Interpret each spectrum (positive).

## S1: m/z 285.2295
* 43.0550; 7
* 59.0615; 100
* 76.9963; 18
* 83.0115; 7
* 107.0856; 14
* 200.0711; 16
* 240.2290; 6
Low-mass fragments fit 59.0615 C2H7N2+, 43.0550 C3H7+. Formula candidates: C14H29N4O2+ (72% of fragment height). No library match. RT 619 s. Collision energy 20.

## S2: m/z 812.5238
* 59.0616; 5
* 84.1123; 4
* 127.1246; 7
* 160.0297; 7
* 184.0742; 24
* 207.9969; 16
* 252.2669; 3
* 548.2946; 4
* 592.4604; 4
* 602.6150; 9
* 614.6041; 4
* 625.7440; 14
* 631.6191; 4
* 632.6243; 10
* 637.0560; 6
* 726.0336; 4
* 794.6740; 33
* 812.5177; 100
Low-mass fragments fit 127.1246 C7H15N2+, 59.0616 C2H7N2+. Formula: undetermined. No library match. The spectrum may be mixed. RT 620 s. Collision energy 20.

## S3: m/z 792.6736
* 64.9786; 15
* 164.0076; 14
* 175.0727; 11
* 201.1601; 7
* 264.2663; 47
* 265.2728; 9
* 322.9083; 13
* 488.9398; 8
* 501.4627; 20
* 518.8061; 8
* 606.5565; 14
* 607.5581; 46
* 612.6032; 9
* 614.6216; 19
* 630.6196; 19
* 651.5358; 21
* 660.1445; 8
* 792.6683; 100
Mass differences fit C6H10O5 to 630.6196, C6H12O6 to 612.6032. Formula: undetermined. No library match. RT 623 s. Collision energy 20.

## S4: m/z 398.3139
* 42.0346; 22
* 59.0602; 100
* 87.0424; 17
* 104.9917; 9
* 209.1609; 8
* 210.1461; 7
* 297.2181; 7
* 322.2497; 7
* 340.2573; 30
Low-mass fragments fit 87.0424 C4H7O2+, 59.0602 C2H7N2+, 42.0346 C2H4N+. Formula: undetermined. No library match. RT 625 s. Collision energy 20.

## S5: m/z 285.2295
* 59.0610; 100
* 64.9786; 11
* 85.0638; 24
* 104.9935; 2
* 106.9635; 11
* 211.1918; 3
Low-mass fragments fit 59.0610 C2H7N2+. Formula candidates: C14H29N4O2+ (67% of fragment height). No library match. RT 636 s. Collision energy 20.

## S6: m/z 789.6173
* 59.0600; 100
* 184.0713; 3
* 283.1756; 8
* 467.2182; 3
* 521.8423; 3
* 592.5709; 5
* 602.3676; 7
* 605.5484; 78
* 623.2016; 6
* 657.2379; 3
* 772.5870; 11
Mass differences fit NH3 to 772.5870. Low-mass fragments fit 59.0600 C2H7N2+. Formula: undetermined. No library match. RT 643 s. Collision energy 20.

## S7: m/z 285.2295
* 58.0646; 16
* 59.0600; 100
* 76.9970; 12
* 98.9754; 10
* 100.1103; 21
Low-mass fragments fit 100.1103 C6H14N+, 59.0600 C2H7N2+, 58.0646 C3H8N+. Formula candidates: C19H29N2+ (74% of fragment height). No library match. RT 643 s. Collision energy 20.

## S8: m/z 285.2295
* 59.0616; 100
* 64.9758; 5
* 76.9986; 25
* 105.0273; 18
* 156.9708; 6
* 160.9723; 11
Low-mass fragments fit 59.0616 C2H7N2+. Formula candidates: C19H29N2+ (37% of fragment height). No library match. RT 656 s. Collision energy 20.

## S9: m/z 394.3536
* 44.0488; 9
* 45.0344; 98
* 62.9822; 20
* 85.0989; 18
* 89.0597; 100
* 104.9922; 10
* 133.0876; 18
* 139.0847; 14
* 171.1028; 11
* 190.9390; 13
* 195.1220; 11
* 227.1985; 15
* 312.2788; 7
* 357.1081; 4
C21H48NO5+; most likely C21H44O5 as [M+NH4]+. No structure assigned. Likely class: Organooxygen compounds. This scan alone may not settle the call. RT 657 s. Collision energy 20.
Possible structures for C21H44O5 [M+NH4]+ (probability): 0.25 2-[2-[2-(2-tridecoxyethoxy)ethoxy]ethoxy]ethanol, CCCCCCCCCCCCCOCCOCCOCCOCCO; 0.03 CCCCCCCCCCCC(C)OCCOCCOCCOCCO (in silico); 0.72 none of these
Peaks: 45.0344 C2H5O+; 171.1028 C9H15O3+; 195.1220 C8H19O5+

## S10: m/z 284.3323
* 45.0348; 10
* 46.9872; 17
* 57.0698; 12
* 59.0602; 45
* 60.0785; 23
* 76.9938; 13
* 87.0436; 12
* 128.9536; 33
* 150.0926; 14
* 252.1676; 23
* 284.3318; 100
Tentative composition C19H42N+. Some main peaks are unassigned, so the spectrum may be mixed. RT 660 s. Collision energy 20.

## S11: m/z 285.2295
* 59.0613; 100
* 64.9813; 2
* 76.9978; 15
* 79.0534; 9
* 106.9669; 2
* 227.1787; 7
Low-mass fragments fit 59.0613 C2H7N2+. Formula candidates: C19H29N2+ (70% of fragment height). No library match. RT 664 s. Collision energy 20.

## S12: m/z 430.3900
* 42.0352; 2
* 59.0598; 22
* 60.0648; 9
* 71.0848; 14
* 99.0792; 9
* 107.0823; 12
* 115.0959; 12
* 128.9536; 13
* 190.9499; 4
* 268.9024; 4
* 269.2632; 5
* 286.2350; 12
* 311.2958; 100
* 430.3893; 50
Formula candidates: C25H52NO4+ (47% of fragment height). Assuming C25H52NO4+: peaks explained: 311.2958 C20H39O2+, 286.2350 C16H32NO3+, 99.0792 C6H11O+, 71.0848 C5H11+. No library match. RT 667 s. Collision energy 20.

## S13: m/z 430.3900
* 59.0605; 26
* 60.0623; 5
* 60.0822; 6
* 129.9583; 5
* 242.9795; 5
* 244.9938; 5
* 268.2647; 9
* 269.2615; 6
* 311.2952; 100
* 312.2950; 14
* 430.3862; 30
Formula candidates: C25H52NO4+ (43% of fragment height). Assuming C25H52NO4+: peaks explained: 311.2952 C20H39O2+, 268.2647 C17H34NO+, 60.0822 C3H10N+. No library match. RT 671 s. Collision energy 20.

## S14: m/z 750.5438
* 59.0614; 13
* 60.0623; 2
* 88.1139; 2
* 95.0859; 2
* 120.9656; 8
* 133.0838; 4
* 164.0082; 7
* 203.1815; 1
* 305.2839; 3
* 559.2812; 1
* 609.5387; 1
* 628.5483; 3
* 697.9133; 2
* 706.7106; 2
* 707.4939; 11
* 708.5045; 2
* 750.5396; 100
Low-mass fragments fit 95.0859 C7H11+, 59.0614 C2H7N2+. Formula: undetermined. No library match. RT 676 s. Collision energy 20.

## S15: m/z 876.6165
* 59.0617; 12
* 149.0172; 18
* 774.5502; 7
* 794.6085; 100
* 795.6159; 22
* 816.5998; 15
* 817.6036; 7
Mass differences fit C2H4O2 to 816.5998. Low-mass fragments fit 59.0617 C2H7N2+. Formula: undetermined. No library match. RT 678 s. Collision energy 20.

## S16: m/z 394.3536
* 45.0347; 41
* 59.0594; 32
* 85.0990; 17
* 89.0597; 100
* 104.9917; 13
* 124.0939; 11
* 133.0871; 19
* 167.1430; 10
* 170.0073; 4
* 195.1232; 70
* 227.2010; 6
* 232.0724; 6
Tentative composition C21H48NO5+. This spectrum alone may not be enough to confirm it. RT 678 s. Collision energy 20.
Possible structures for C21H44O5 [M+NH4]+ (probability): 0.11 2-[2-[2-(2-tridecoxyethoxy)ethoxy]ethoxy]ethanol, CCCCCCCCCCCCCOCCOCCOCCOCCO; 0.89 none of these
Peaks: 45.0347 C2H5O+; 167.1430 C11H19O+; 195.1232 C8H19O5+

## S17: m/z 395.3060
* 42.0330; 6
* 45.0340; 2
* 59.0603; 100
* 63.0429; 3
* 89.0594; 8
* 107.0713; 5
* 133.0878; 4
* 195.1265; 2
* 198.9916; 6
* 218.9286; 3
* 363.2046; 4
Low-mass fragments fit 89.0594 C4H9O2+, 59.0603 C2H7N2+, 42.0330 C2H4N+. Formula: undetermined. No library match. RT 679 s. Collision energy 20.

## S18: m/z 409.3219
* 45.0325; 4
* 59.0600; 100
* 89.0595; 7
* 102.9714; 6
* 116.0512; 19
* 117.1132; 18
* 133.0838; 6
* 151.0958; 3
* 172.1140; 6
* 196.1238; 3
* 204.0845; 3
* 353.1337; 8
Low-mass fragments fit 117.1132 C4H13N4+, 89.0595 C4H9O2+, 59.0600 C2H7N2+. Formula: undetermined. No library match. RT 681 s. Collision energy 20.

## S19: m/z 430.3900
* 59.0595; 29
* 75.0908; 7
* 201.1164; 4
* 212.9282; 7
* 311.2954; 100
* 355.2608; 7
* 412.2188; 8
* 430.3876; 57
Low-mass fragments fit 75.0908 C3H11N2+, 59.0595 C2H7N2+. Formula candidates: C25H52NO4+ (40% of fragment height). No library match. RT 684 s. Collision energy 20.

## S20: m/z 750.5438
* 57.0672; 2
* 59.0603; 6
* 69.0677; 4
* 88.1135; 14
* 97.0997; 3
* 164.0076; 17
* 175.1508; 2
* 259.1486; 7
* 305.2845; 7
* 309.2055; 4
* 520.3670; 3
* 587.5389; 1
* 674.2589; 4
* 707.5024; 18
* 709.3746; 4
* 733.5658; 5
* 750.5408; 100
Low-mass fragments fit 97.0997 C7H13+, 88.1135 C5H14N+, 59.0603 C2H7N2+. Formula: undetermined. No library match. RT 684 s. Collision energy 20.

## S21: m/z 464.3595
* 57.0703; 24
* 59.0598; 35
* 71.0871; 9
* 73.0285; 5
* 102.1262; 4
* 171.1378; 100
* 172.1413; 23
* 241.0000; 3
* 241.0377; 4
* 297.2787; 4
[M+NH4]+ of C24H46O7; probably Tetraethylene glycol di(2-ethylhexanoate), CCCCC(CC)C(=O)OCCOCCOCCOCCOC(=O)C(CC)CCCC or a near isomer. RT 687 s. Collision energy 20.
Possible structures for C24H46O7 [M+NH4]+ (probability): 0.36 Tetraethylene glycol di(2-ethylhexanoate), CCCCC(CC)C(=O)OCCOCCOCCOCCOC(=O)C(CC)CCCC; 0.64 none of these
Peaks: 57.0703 C4H9+; 71.0871 C5H11+; 73.0285 C3H5O2+; 171.1378 C10H19O2+; 297.2787 C19H37O2+

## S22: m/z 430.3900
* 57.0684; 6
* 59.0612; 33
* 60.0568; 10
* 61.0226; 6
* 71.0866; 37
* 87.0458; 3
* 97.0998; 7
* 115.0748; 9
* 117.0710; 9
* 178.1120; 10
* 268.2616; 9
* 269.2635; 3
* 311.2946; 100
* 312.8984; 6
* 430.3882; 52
Low-mass fragments fit 97.0998 C7H13+, 71.0866 C5H11+, 59.0612 C2H7N2+, 57.0684 C4H9+. Formula: undetermined. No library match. RT 688 s. Collision energy 20.

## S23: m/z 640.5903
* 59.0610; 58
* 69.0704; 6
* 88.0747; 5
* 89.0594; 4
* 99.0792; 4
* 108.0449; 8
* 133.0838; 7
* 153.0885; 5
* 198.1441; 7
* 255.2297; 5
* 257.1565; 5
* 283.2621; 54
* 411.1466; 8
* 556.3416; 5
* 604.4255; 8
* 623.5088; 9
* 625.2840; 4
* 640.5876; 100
Low-mass fragments fit 89.0594 C4H9O2+, 88.0747 C4H10NO+, 69.0704 C5H9+, 59.0610 C2H7N2+. Formula: undetermined. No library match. RT 703 s. Collision energy 20.

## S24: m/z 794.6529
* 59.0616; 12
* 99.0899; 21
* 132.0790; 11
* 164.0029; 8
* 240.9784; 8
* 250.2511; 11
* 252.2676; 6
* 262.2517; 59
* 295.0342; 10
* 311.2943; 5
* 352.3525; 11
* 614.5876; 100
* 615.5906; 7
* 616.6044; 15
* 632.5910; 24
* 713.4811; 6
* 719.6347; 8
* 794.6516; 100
Probably HexCer 41:3;O2, C47H87NO8, as [M+H]+. RT 706 s. Collision energy 20.
Peaks: 132.0790 C9H10N+; 250.2511 C17H32N+; 252.2676 C17H34N+; 262.2517 C18H32N+; 311.2943 C20H39O2+; 614.5876 C41H76NO2+; 616.6044 C41H78NO2+; 632.5910 C41H78NO3+; 794.6516 precursor

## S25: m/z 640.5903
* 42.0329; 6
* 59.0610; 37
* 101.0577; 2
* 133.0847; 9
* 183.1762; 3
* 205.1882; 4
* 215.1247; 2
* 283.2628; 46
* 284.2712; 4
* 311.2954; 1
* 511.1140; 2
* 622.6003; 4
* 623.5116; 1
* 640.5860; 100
Low-mass fragments fit 59.0610 C2H7N2+, 42.0329 C2H4N+. Formula: undetermined. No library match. RT 707 s. Collision energy 20.

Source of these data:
Species named by the depositors: Mesocricetus auratus
Mass spectrometer: Agilent 6545 QTOF
Sample: material: Brain; chromatography: Reversed phase; Agilent InfinityLab Poroshell 120 EC-C18 (100 x 3mm,2.7um)
Data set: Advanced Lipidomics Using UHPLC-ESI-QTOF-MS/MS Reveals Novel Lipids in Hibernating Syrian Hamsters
